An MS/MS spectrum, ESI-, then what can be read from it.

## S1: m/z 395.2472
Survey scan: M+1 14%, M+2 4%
STRONG, above 30% of base peak: 395.247 [precursor]. MEDIUM, 10-30%: 96.960 [HO4S-]. WEAK, below 10%: 78.959, 97.031, 204.758.
Which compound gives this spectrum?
Tentative composition C19H39O6S-. Observed at 553 s. Energy setting: 30.

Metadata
Species: Mus musculus
MS platform: Thermo Q Exactive Plus Orbitrap
Method: negative ionization, reversed phase lipidomics
Time: 48 hours after transfection
Material: Neuro2A cells
Strain: N2A Piezo1 knockout cell line
This injection: chromatography: Reversed phase; Agilent InfinityLab Poroshell 120 EC-C18 (100 x 3mm,2.7um)
Dataset: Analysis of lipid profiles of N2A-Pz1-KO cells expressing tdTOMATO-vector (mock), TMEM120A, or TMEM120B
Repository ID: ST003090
